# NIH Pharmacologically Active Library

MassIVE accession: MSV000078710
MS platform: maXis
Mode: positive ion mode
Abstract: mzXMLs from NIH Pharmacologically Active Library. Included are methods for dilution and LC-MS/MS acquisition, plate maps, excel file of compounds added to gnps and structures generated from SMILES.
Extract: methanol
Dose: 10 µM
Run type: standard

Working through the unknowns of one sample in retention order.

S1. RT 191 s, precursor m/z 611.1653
[116.105,83]
[127.044,79]
[156.144,67]
[218.947,71]
[279.005,61]
[299.137,59]
[301.251,63]
[302.313,69]
[303.046,999]
[303.102,66] (C20H15O3+)
[304.048,237]
[305.055,120]
[327.203,72]
[453.535,72]
[457.137,77] (C20H25O12+)
[514.851,66]
[554.240,66]
[574.167,59]
Tentative composition C27H31O16+. Class: Flavonoids. Estimated probability 0.83.

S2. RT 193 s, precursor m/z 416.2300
[99.039,205]
[101.016,212]
[102.089,334]
[115.038,232] (C5H7O3+)
[116.038,173]
[123.115,594] (C9H15+)
[145.049,799] (C6H9O4+)
[193.899,177]
[202.109,661] (C9H16NO4+)
[203.107,228] (C13H15O2+)
[209.837,201]
[216.124,999] (C10H18NO4+)
[217.128,279]
[228.115,177]
[242.140,185] (C12H20NO4+)
[245.176,177] (C13H25O4+)
[303.064,208]
[363.028,177]
Likely formula C20H33NO8 ([M+H]+, ion C20H34NO8+). A better scan would help confirm this. Estimated probability 0.92.
Chance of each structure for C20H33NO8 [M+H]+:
- COC(=O)CCC(=O)OCCN1C(C)(C)CC(OC(=O)CCC(=O)O)CC1(C)C (in silico) 0.16
- other 0.84

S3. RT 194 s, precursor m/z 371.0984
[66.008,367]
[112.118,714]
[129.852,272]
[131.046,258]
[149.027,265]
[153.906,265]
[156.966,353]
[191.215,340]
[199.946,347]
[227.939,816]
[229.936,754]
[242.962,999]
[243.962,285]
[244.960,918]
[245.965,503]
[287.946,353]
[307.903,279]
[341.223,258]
Tentative composition C16H24BrN2O3+. Some main peaks are unassigned, so the spectrum may be mixed.

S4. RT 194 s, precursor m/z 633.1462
[162.092,171]
[201.003,203] (C7H5O7+)
[203.082,166]
[321.932,175]
[324.027,162]
[325.019,207]
[326.056,153]
[327.837,140]
[331.103,234] (C14H19O9+)
[331.212,261]
[332.096,180]
[359.041,198]
[367.040,162]
[369.114,230]
[385.724,153]
[469.424,198]
[545.253,279]
[633.140,999] (precursor)
Tentative composition C27H30NaO16+. Estimated probability 0.69.
Chance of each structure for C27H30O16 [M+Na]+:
- RUTIN, CC1OC(OCC2OC(Oc3c(-c4ccc(O)c(O)c4)oc4cc(O)cc(O)c4c3=O)C(O)C(O)C2O)C(O)C(O)C1O 0.11
- CC1OC(OCC2OC(O)C(O)C(O)C2O)C(O)C(Oc2c(-c3ccc(O)c(O)c3)oc3cc(O)cc(O)c3c2=O)C1O 0.04
- CC1OC(C2(O)C(Oc3c(-c4ccc(O)c(O)c4)oc4cc(O)cc(O)c4c3=O)OC(CO)C(O)C2O)C(O)C(O)C1O 0.03
- other 0.82

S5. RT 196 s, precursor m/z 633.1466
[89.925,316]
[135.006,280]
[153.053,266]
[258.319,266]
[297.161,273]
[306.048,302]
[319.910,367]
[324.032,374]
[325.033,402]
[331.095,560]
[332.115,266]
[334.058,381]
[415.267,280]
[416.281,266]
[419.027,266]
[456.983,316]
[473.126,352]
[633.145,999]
Tentatively RUTIN, CC1OC(OCC2OC(Oc3c(-c4ccc(O)c(O)c4)oc4cc(O)cc(O)c4c3=O)C(O)C(O)C2O)C(O)C(O)C1O or a related isomer (C27H30O16, [M+Na]+).

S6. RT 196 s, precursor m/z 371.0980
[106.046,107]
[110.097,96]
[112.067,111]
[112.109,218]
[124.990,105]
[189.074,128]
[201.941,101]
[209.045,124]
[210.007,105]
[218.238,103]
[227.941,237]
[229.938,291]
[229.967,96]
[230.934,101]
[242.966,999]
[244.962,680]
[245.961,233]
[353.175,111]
Composition C16H24BrN2O3+; not identified further. Some main peaks are unassigned, so the spectrum may be mixed.

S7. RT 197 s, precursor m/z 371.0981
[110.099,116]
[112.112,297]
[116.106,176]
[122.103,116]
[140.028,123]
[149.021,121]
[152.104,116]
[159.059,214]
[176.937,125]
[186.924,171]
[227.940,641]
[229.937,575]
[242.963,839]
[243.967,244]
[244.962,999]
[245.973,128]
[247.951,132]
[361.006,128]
Composition C16H24BrN2O3+; not identified further. Some main peaks are unassigned, so the spectrum may be mixed.

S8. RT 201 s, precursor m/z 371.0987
[110.100,66]
[112.111,620] (C7H14N+)
[149.022,61] (C8H5O3+)
[184.921,55]
[186.921,92]
[199.942,76]
[201.942,54]
[227.941,649]
[229.938,750]
[230.944,69]
[242.963,898] (C9H8BrO3+)
[243.970,74]
[244.961,999]
[245.966,125]
[246.132,69]
[247.946,66]
[340.993,60]
[359.004,47]
Best structure, with high confidence: Remoxipride, CCN1CCCC1CNC(=O)c1c(OC)ccc(Br)c1OC (C16H23BrN2O3, [M+H]+). Class: Benzene and substituted derivatives. Estimated probability 0.98.
Chance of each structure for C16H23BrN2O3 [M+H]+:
- Remoxipride, CCN1CCCC1CNC(=O)c1c(OC)ccc(Br)c1OC 0.98
- other 0.02

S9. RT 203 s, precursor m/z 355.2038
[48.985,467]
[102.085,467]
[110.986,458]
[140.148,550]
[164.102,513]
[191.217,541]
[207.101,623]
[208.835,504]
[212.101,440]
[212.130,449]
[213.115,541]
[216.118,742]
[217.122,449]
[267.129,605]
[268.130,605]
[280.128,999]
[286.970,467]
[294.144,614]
Composition C21H27N2O3+; not identified further. A better scan would help confirm this. Some main peaks are unassigned, so the spectrum may be mixed.

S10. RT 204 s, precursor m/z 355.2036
[99.044,422] (C5H7O2+)
[102.090,403] (C5H12NO+)
[115.040,293] (C5H7O3+)
[123.117,611] (C9H15+)
[145.048,412]
[159.063,999]
[182.096,507] (C13H12N+)
[202.072,333]
[202.108,393]
[209.106,408] (C14H13N2+)
[212.135,432]
[216.118,840]
[256.088,283]
[259.135,283]
[280.132,522] (C18H18NO2+ loss of C3H9NO)
[295.177,368] (C19H23N2O+ loss of C2H4O2)
[337.188,611] (C21H25N2O2+ loss of H2O)
[355.203,845] (precursor)
Composition C21H27N2O3+; not identified further. A better scan would help confirm this. Estimated probability 0.98.

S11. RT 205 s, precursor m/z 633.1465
[185.031,169]
[201.011,139]
[241.132,159]
[257.031,139] (C10H9O8+)
[303.043,227]
[323.019,139]
[324.022,420]
[325.027,152]
[331.096,532]
[332.105,227]
[333.113,230]
[341.001,135] (C9H9O14+)
[347.053,135]
[368.972,135]
[420.023,146]
[487.085,180]
[503.048,217]
[633.138,999] (precursor)
Tentatively RUTIN, CC1OC(OCC2OC(Oc3c(-c4ccc(O)c(O)c4)oc4cc(O)cc(O)c4c3=O)C(O)C(O)C2O)C(O)C(O)C1O or a related isomer (C27H30O16, [M+Na]+). Class: Flavonoids. Estimated probability 0.55.
Chance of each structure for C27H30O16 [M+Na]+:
- RUTIN, CC1OC(OCC2OC(Oc3c(-c4ccc(O)c(O)c4)oc4cc(O)cc(O)c4c3=O)C(O)C(O)C2O)C(O)C(O)C1O 0.25
- CC1OC(OC2C(O)C(CO)OC(Oc3cc(O)c4c(=O)c(O)c(-c5ccc(O)c(O)c5)oc4c3)C2O)C(O)C(O)C1O 0.05
- other 0.70

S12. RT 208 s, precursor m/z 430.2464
[86.077,116]
[95.086,126] (C7H11+)
[98.934,124]
[99.043,359] (C5H7O2+)
[102.089,101]
[103.068,147]
[109.884,109]
[114.086,139]
[115.038,288] (C5H7O3+)
[144.063,119] (C6H10NO3+)
[159.065,847] (C7H11O4+)
[164.924,99]
[166.154,99]
[176.096,114]
[178.088,96]
[216.123,999] (C10H18NO4+)
[217.130,283]
[242.134,185]
Likely COC(=O)CCC(=O)OCCN1C(C)(C)CC(OC(=O)CCC(=O)OC)CC1(C)C (C21H35NO8, [M+H]+). A better scan would help confirm this. Estimated probability 0.73.
Chance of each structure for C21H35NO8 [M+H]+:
- COC(=O)CCC(=O)OCCN1C(C)(C)CC(OC(=O)CCC(=O)OC)CC1(C)C 0.73
- other 0.27

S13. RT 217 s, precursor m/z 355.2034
[134.091,190]
[158.097,226] (C11H12N+)
[192.927,209]
[202.108,212]
[237.136,550] (C16H17N2+)
[248.134,193]
[253.171,250] (C17H21N2+)
[263.119,319]
[264.124,652]
[268.131,250] (C17H18NO2+ loss of C4H9NO)
[280.131,586] (C18H18NO2+ loss of C3H9NO)
[293.162,999] (C19H21N2O+ loss of C2H6O2)
[294.161,201]
[295.180,212] (C19H23N2O+ loss of C2H4O2)
[307.148,209]
[308.146,292]
[337.191,350] (C21H25N2O2+ loss of H2O)
[353.180,377]
Tentative composition C21H27N2O3+. Estimated probability 0.87.

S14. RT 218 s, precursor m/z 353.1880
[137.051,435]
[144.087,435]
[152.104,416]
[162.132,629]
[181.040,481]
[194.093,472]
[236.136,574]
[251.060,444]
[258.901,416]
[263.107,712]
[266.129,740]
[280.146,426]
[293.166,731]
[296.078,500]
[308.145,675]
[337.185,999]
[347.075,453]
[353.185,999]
Tentative composition C21H25N2O3+. A better scan would help confirm this.

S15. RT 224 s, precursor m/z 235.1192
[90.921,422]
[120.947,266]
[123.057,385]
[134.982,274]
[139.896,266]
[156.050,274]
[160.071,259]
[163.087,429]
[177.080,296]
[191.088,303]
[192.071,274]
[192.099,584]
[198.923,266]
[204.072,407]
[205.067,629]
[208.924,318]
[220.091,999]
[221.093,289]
Tentative composition C11H15N4O2+. Some main peaks are unassigned, so the spectrum may be mixed.

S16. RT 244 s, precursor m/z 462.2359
[83.108,504]
[147.055,358] (C8H7N2O+)
[173.069,348] (C10H9N2O+)
[194.937,348]
[201.103,486] (C12H13N2O+)
[204.070,376]
[214.053,376]
[227.082,339]
[274.143,504] (C17H18F2N+)
[278.862,358]
[282.858,367]
[298.937,367]
[323.233,358]
[326.162,760]
[328.186,422] (C21H24F2N+)
[334.840,449]
[403.180,385]
[462.237,999] (precursor)
[M+H]+ of C28H29F2N3O; best candidate, uncertain: pimozide, O=c1[nH]c2ccccc2n1C1CCN(CCCC(c2ccc(F)cc2)c2ccc(F)cc2)CC1. Class: Benzene and substituted derivatives. Estimated probability 0.61.
Chance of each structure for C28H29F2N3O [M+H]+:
- pimozide, O=c1[nH]c2ccccc2n1C1CCN(CCCC(c2ccc(F)cc2)c2ccc(F)cc2)CC1 0.61
- O=c1[nH]c2ccccc2n1C1CCN(CCCC(c2ccc(F)cc2)c2ccccc2F)CC1 0.04
- other 0.35

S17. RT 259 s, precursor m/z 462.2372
[98.096,215] (C6H12N+)
[109.044,579]
[110.047,188]
[147.057,647]
[148.061,154]
[149.074,455] (C10H10F+)
[173.068,514]
[174.071,118]
[197.079,122] (C11H11F2O+)
[201.100,271] (C12H13N2O+)
[203.066,467] (C13H9F2+)
[204.064,119]
[217.078,174] (C12H10FN2O+)
[230.124,122]
[326.170,330] (C21H22F2N+)
[328.185,580] (C21H24F2N+)
[329.189,235]
[462.231,999] (precursor)
Composition C28H30F2N3O+; not identified further. Estimated probability 1.00.

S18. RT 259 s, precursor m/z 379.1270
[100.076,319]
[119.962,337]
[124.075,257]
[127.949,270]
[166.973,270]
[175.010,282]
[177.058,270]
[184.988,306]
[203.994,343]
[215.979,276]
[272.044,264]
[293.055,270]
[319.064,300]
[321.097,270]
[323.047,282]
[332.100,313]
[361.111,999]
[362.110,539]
Composition C17H17F6N2O+; not identified further. A better scan would help confirm this.

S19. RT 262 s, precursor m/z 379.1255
[257.066,106] (C12H9F4N2+)
[264.020,171]
[264.065,106]
[264.090,119]
[270.095,121]
[272.111,112]
[278.037,171] (C12H6F6N+)
[285.186,123]
[291.107,181]
[301.092,214] (C14H13F4N2O+ loss of C3H4F2)
[314.087,137]
[321.101,231] (C14H14F5N2O+ loss of C3H3F)
[333.085,162]
[334.069,144] (C15H10F6NO+ loss of C2H7N)
[341.103,114] (C17H14F5N2+ loss of H3FO)
[361.112,999] (C17H15F6N2+ loss of H2O)
[362.120,142]
[379.122,314] (precursor)
[M+H]+ of C17H16F6N2O; best candidate, uncertain: mefloquine, OC(c1cc(C(F)(F)F)nc2c(C(F)(F)F)cccc12)C1CCCCN1. Estimated probability 0.57.
Chance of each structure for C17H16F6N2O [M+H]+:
- mefloquine, OC(c1cc(C(F)(F)F)nc2c(C(F)(F)F)cccc12)C1CCCCN1 0.57
- other 0.43

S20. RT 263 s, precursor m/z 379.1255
[153.019,102]
[168.985,83]
[250.090,96]
[252.109,80]
[273.055,81]
[279.053,120] (C11H8F5N2O+)
[290.037,80] (C13H6F6N+ loss of C4H11NO)
[296.042,105]
[301.088,115]
[313.065,111]
[316.065,105]
[321.095,96]
[333.076,111]
[341.111,145] (C14H15F6N2O+ loss of C3H2)
[361.113,999] (C17H15F6N2+ loss of H2O)
[362.113,295]
[363.117,156]
[379.125,177] (precursor)
[M+H]+ of C17H16F6N2O; best candidate, uncertain: mefloquine, OC(c1cc(C(F)(F)F)nc2c(C(F)(F)F)cccc12)C1CCCCN1. Estimated probability 0.61.
Chance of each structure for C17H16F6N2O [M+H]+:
- mefloquine, OC(c1cc(C(F)(F)F)nc2c(C(F)(F)F)cccc12)C1CCCCN1 0.61
- OCc1c(N2CCCCC2)c(C(F)(F)F)nc2c(C(F)(F)F)cccc12 0.03
- other 0.36

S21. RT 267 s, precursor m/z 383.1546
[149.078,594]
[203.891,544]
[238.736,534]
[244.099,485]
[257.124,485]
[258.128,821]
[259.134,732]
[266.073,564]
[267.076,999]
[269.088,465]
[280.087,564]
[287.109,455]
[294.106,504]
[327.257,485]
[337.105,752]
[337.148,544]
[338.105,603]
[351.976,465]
Likely formula C22H23ClN2O2 ([M+H]+, ion C22H24ClN2O2+). Some main peaks are unassigned, so the spectrum may be mixed.

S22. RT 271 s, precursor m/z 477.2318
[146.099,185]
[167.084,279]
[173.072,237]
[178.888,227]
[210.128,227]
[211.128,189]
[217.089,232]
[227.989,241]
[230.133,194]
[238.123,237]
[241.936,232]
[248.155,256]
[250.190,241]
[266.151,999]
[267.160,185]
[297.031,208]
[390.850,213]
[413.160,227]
[M+H]+ of C29H33ClN2O2; best candidate, uncertain: Loperamide, CN(C)C(=O)C(CCN1CCC(O)(c2ccc(Cl)cc2)CC1)(c1ccccc1)c1ccccc1.

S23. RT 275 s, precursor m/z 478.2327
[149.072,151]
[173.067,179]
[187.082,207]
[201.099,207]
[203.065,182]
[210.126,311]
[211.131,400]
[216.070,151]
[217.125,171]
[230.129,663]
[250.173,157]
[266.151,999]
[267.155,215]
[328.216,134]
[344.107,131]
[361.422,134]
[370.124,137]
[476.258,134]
[M+H]+ of C29H33ClN2O2; best candidate, uncertain: Loperamide, CN(C)C(=O)C(CCN1CCC(O)(c2ccc(Cl)cc2)CC1)(c1ccccc1)c1ccccc1. What was isolated is the M+1 isotope of that ion. Estimated probability 0.52.

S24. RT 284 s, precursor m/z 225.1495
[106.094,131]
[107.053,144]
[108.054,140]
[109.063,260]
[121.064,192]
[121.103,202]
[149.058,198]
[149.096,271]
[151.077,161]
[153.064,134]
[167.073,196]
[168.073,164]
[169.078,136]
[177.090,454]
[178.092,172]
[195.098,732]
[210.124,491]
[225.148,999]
Tentative composition C13H21O3+. A better scan would help confirm this. Some main peaks are unassigned, so the spectrum may be mixed.

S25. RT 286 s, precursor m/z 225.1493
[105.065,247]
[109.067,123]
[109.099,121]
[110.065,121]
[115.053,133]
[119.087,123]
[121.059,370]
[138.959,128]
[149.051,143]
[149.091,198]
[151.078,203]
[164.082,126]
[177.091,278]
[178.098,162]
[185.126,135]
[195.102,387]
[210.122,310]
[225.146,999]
Tentative composition C13H21O3+. A better scan would help confirm this. Some main peaks are unassigned, so the spectrum may be mixed.
